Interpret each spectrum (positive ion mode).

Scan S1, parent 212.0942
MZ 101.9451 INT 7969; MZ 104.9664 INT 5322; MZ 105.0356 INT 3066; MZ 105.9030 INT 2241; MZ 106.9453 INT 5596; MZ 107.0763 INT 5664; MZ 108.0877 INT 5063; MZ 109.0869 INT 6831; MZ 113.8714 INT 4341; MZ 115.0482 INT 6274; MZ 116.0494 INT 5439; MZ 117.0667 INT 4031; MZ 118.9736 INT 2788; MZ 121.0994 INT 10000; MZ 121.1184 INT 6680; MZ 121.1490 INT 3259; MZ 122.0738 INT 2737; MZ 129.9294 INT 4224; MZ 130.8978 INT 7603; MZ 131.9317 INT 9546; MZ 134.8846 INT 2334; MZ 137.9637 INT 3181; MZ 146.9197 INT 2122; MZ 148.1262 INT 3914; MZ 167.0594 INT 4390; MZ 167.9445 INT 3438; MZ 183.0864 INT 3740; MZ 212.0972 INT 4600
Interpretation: No annotation. Observed at 147 s.

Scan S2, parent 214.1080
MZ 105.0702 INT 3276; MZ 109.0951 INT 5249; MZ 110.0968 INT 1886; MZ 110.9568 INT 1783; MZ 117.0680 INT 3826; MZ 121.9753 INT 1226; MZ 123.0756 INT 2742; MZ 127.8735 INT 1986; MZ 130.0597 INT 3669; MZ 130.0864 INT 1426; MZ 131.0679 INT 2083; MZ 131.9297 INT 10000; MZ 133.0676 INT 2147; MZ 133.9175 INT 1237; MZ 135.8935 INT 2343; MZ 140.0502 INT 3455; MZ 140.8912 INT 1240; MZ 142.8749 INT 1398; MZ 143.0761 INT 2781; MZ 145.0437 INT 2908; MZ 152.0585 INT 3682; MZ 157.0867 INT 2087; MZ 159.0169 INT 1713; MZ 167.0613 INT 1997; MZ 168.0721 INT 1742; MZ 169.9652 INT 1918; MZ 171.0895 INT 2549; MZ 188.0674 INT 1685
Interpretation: Small ions: 157.0867 C8H13O3+, 130.0864 C6H12NO2+, 105.0702 C8H9+. Observed at 149 s.

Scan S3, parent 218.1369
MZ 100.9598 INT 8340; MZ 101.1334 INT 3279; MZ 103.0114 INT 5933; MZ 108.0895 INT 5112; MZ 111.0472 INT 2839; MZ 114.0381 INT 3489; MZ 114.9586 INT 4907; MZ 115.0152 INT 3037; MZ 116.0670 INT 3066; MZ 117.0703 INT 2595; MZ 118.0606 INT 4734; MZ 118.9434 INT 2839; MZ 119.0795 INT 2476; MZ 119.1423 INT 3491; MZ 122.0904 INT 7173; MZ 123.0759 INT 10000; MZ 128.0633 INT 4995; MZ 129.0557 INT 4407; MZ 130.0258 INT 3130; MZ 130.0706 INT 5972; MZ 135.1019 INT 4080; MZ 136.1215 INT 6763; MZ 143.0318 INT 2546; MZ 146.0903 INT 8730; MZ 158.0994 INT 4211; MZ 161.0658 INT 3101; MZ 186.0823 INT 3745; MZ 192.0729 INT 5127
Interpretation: Small ions: 135.1019 C6H15O3+. Observed at 151 s.

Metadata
Listed for the study as a whole: rat, mouse
Mass spectrometer: 6530 QTOF/MS
Preparation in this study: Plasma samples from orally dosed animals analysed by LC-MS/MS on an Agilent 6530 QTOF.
Material: plasma
Title: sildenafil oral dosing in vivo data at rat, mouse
Tags: sildenafil, in vivo, oral dosing, rat, mouse
